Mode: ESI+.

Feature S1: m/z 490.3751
pic 86.0971 / 4; pic 104.1075 / 100 <C5H14NO+>; pic 132.1022 / 19 <C6H14NO2+>; pic 490.3746 / 88 <C26H52NO7+ (precursor)>
Result: [M+H]+ of C26H51NO7; probably LDGCC 16:0, CCCCCCCCCCCCCCCC(=O)OCC(O)COC(OCC[N+](C)(C)C)C(=O)[O-] or a near isomer. RT 5.4 min.
Chance of each structure for C26H51NO7 [M+H]+: LDGCC 16:0, CCCCCCCCCCCCCCCC(=O)OCC(O)COC(OCC[N+](C)(C)C)C(=O)[O-] 84%; not listed 16%

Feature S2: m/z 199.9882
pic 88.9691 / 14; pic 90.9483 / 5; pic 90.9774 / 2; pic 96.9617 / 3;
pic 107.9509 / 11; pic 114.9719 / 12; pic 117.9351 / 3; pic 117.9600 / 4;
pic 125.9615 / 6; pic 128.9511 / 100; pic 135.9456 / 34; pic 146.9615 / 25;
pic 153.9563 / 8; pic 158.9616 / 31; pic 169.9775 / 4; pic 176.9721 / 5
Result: Likely inorganic or metal-containing ion. RT 5.4 min.

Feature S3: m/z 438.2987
pic 81.0706 / 6 <C6H9+>; pic 83.0860 / 27 <C6H11+>; pic 85.1020 / 5 <C6H13+>; pic 95.0859 / 9 <C7H11+>;
pic 96.1229 / 5; pic 97.1020 / 36 <C7H13+>; pic 98.9848 / 100 <H4O4P+>; pic 108.9590 / 4;
pic 110.8759 / 5; pic 111.1175 / 16 <C8H15+>; pic 124.0160 / 6 <C2H7NO3P+>; pic 142.0268 / 13 <C2H9NO4P+>;
pic 155.0106 / 20 <C3H8O5P+>; pic 173.0212 / 77 <C3H10O6P+>; pic 197.1305 / 5 <C8H22O3P+>; pic 241.7759 / 5;
pic 304.3006 / 5; pic 309.6742 / 4; pic 309.7094 / 6; pic 395.2568 / 23 <C19H40O6P+ (loss of C2H5N)>
Result: A weak lead: LPE O-16:1, C21H44NO6P, [M+H]+. RT 5.5 min.

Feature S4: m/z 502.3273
pic 86.0971 / 20 <C5H12N+>; pic 104.1075 / 96 <C5H14NO+>; pic 146.9820 / 7 <C2H5NaO4P+>; pic 399.2277 / 2;
pic 443.2536 / 100 <C21H41NaO6P+ (loss of C3H9N)>; pic 502.3271 / 24 <C24H50NNaO6P+ (precursor)>
Result: Likely formula C24H50NO6P ([M+Na]+, ion C24H50NNaO6P+). RT 5.5 min.

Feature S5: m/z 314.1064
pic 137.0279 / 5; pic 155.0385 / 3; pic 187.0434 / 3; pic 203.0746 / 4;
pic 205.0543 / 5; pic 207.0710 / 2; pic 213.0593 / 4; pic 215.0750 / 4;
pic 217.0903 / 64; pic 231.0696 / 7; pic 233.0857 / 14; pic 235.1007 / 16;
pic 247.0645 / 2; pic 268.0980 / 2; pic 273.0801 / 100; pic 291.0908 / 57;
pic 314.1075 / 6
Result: Likely metal adduct ion. RT 5.6 min.

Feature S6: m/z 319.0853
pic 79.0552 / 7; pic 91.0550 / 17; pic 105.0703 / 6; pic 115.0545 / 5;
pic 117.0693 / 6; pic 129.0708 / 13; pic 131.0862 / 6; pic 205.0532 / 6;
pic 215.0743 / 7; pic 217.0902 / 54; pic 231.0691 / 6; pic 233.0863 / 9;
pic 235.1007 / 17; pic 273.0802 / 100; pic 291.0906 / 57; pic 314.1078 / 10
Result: Neutral losses: CO to 291.0906, CH2O2 to 273.0802. Formula candidates: C13H19O7S+ (82% of fragment height); C15H16N2O4P+ (86% of fragment height). Top candidate: [M+H]+ of C13H18O7S. Under C13H19O7S+: peaks explained: 291.0906 C12H19O6S+, 273.0802 C12H17O5S+, 235.1007 C10H19O4S+, 231.0691 C10H15O4S+, 217.0902 C10H17O3S+, 215.0743 C10H15O3S+, 205.0532 C8H13O4S+, 131.0862 C10H11+, 129.0708 C10H9+, 115.0545 C9H7+, 105.0703 C8H9+, 91.0550 C7H7+, 79.0552 C6H7+. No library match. RT 5.6 min.

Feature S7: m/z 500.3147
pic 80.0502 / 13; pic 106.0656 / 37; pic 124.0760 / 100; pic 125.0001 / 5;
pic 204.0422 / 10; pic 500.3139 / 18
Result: Formula candidates: C26H47NO6P+ (100% of fragment height). Top candidate: [M+H]+ of C26H46NO6P. Under C26H47NO6P+: main product ions: 204.0422 C7H11NO4P+, 125.0001 C2H6O4P+, 124.0760 C7H10NO+, 106.0656 C7H8N+, 80.0502 C5H6N+. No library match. RT 5.6 min.

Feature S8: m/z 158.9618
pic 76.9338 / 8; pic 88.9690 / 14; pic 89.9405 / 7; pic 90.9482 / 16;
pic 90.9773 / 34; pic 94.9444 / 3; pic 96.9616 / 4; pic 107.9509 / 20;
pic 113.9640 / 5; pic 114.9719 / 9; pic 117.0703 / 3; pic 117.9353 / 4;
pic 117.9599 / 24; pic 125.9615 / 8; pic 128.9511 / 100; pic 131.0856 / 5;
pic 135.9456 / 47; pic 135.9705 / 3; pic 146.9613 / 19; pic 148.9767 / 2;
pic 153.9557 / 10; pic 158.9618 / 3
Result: Likely inorganic or metal-containing ion. RT 5.7 min.

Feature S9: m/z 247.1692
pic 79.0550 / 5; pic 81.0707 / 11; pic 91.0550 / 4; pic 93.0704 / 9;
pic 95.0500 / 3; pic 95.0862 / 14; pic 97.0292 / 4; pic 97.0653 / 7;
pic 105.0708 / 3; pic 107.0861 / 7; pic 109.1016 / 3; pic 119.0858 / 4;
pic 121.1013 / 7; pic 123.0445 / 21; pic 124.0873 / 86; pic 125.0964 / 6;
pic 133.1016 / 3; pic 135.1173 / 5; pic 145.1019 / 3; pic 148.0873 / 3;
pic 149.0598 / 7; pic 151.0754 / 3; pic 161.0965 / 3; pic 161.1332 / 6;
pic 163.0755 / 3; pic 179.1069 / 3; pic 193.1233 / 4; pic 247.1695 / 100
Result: Best ion formula, uncertain: C16H23O2+. This scan alone may not settle the call. RT 5.9 min.

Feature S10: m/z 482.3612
pic 86.0971 / 10 <C5H12N+>; pic 104.1075 / 100 <C5H14NO+>; pic 125.0001 / 6 <C2H6O4P+>; pic 184.0736 / 14 <C5H15NO4P+>;
pic 482.3611 / 18 <C24H53NO6P+ (precursor)>
Result: Likely the lipid LPC O-16:0 (C24H52NO6P, [M+H]+). RT 6.0 min.

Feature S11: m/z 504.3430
pic 86.0971 / 19 <C5H12N+>; pic 104.1075 / 90 <C5H14NO+>; pic 146.9819 / 8 <C2H5NaO4P+>; pic 445.2695 / 100 <C21H43NaO6P+ (loss of C3H9N)>;
pic 504.3431 / 24 <C24H52NNaO6P+ (precursor)>
Result: A weak lead: LPC O-16:0, C24H52NO6P, [M+Na]+. RT 6.0 min.

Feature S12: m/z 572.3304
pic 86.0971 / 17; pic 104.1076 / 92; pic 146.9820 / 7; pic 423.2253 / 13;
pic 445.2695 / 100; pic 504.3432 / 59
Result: No confident formula. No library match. RT 6.0 min.

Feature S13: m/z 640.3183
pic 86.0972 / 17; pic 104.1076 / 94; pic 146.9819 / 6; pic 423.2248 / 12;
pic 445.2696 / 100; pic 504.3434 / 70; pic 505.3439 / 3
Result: No confident formula. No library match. RT 6.0 min.

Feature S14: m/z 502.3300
pic 80.0502 / 12 <C5H6N+>; pic 106.0657 / 37 <C7H8N+>; pic 124.0760 / 100 <C7H10NO+>; pic 125.0001 / 5 <C2H6O4P+>;
pic 204.0423 / 11 <C7H11NO4P+>; pic 502.3299 / 20 <C26H49NO6P+ (precursor)>
Result: [M]+ of C26H49NO6P; probably CCCCCCCCCCCCCCCCOCC(O)COP(=O)(O)OCC[n+]1ccccc1 or a near isomer. Likely class: Glycerophospholipids. RT 6.0 min.
Chance of each structure: CCCCCCCCCCCCCCCCOCC(O)COP(=O)(O)OCC[n+]1ccccc1 as [M]+ 72%; CCCCCCCCCCCCCCCOCCOCCOP(=O)([O-])OCC[n+]1ccccc1 as [M+H]+ 4%; not listed 24%

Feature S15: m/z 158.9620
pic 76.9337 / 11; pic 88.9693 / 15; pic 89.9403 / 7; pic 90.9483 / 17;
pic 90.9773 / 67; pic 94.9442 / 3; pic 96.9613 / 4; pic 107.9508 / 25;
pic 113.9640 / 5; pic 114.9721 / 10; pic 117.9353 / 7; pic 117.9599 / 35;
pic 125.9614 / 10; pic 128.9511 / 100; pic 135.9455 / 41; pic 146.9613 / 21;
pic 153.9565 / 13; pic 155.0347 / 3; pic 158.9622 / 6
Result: Likely inorganic or metal-containing ion. RT 6.3 min.

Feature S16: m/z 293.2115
pic 79.0549 / 41 <C6H7+>; pic 81.0706 / 56 <C6H9+>; pic 91.0547 / 35 <C7H7+>; pic 93.0706 / 60 <C7H9+>;
pic 95.0860 / 22 <C7H11+ (loss of C11H18O3)>; pic 101.0601 / 34 <C5H9O2+ (loss of C13H20O)>; pic 105.0702 / 39 <C8H9+ (loss of C10H20O3)>; pic 107.0859 / 21 <C8H11+ (loss of C10H18O3)>;
pic 111.0446 / 46 <C6H7O2+ (loss of C12H22O)>; pic 117.0703 / 47 <C9H9+ (loss of C9H20O3)>; pic 119.0861 / 23 <C9H11+ (loss of C9H18O3)>; pic 121.1016 / 14 <C9H13+ (loss of C9H16O3)>;
pic 127.0759 / 20 <C7H11O2+ (loss of C11H18O)>; pic 129.0550 / 21 <C6H9O3+ (loss of C12H20)>; pic 131.0858 / 61 <C10H11+ (loss of C8H18O3)>; pic 145.1013 / 70 <C11H13+ (loss of C7H16O3)>;
pic 149.1326 / 28 <C11H17+ (loss of C7H12O3)>; pic 159.1168 / 51 <C12H15+ (loss of C6H14O3)>; pic 161.1328 / 17 <C12H17+ (loss of C6H12O3)>; pic 163.1485 / 19 <C12H19+ (loss of C6H10O3)>;
pic 173.1333 / 22 <C13H17+ (loss of C5H12O3)>; pic 175.1488 / 17 <C13H19+ (loss of C5H10O3)>; pic 187.1112 / 21; pic 191.1433 / 44 <C13H19O+ (loss of C5H10O2)>;
pic 201.1643 / 18 <C15H21+ (loss of C3H8O3)>; pic 229.1954 / 100 <C17H25+ (loss of CH2O2 + H2O)>; pic 257.1903 / 37 <C18H25O+ (loss of 2 H2O)>; pic 275.2015 / 18 <C18H27O2+ (loss of H2O)>
Result: A weak lead: FA 18:4;O, C18H28O3, [M+H]+. RT 6.3 min.

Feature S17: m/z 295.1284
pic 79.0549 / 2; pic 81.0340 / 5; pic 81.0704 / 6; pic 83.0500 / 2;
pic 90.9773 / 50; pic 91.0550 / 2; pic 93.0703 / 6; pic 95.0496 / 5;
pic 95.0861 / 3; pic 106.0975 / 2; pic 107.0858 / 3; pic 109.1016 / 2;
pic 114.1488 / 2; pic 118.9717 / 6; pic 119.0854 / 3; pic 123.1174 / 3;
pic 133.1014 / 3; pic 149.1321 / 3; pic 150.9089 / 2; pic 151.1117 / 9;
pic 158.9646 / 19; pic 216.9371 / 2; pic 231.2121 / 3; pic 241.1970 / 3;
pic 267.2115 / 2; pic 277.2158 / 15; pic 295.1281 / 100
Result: No confident formula. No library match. RT 6.5 min.

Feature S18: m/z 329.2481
pic 79.0549 / 20 <C6H7+>; pic 81.0706 / 27 <C6H9+>; pic 91.0547 / 29 <C7H7+>; pic 93.0705 / 28 <C7H9+>;
pic 95.0862 / 21 <C7H11+>; pic 105.0704 / 28 <C8H9+>; pic 107.0860 / 20 <C8H11+>; pic 109.1018 / 15 <C8H13+>;
pic 117.0701 / 40 <C9H9+>; pic 119.0860 / 29 <C9H11+>; pic 121.1014 / 20 <C9H13+>; pic 129.0700 / 8 <C10H9+>;
pic 131.0859 / 45 <C10H11+ (loss of C12H22O2)>; pic 133.1016 / 33 <C10H13+ (loss of C12H20O2)>; pic 135.1169 / 15 <C10H15+ (loss of C12H18O2)>; pic 143.0858 / 12 <C11H11+ (loss of C11H22O2)>;
pic 145.1014 / 27 <C11H13+ (loss of C11H20O2)>; pic 147.1169 / 13 <C11H15+ (loss of C11H18O2)>; pic 159.1171 / 36 <C12H15+ (loss of C10H18O2)>; pic 161.1331 / 12 <C12H17+ (loss of C10H16O2)>;
pic 171.1169 / 9 <C13H15+ (loss of C9H18O2)>; pic 173.1327 / 34 <C13H17+ (loss of C9H16O2)>; pic 183.1169 / 9 <C14H15+ (loss of C8H18O2)>; pic 187.1488 / 13 <C14H19+ (loss of C8H14O2)>;
pic 201.1640 / 15 <C15H21+ (loss of C7H12O2)>; pic 215.1797 / 8 <C16H23+ (loss of C6H10O2)>; pic 311.2386 / 8 <C22H31O+ (loss of H2O)>; pic 329.2478 / 100 <C22H33O2+ (precursor)>
Result: Likely the lipid FA 22:5;O (C22H34O3, [M+H-H2O]+). RT 6.5 min.

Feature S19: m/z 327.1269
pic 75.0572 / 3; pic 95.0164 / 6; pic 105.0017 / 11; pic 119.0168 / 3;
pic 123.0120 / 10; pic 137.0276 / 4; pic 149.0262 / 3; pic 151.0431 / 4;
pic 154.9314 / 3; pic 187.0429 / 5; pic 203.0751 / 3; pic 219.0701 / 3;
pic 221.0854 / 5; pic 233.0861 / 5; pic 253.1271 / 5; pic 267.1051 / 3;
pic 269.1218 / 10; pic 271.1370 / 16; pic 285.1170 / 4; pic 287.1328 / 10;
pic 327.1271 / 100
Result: Neutral losses: C2H2O to 285.1170, C2H4O2 to 267.1051, C2H2O3 to 253.1271. No confident formula. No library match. RT 6.8 min.

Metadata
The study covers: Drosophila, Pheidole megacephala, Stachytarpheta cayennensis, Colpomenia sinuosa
Mass spectrometer: Q Exactive
Extract: methanol-water (4:1)
Method: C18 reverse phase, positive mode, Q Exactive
Material: insect
Latitude and longitude as deposited: 21.64 N, 158.07 W
Project: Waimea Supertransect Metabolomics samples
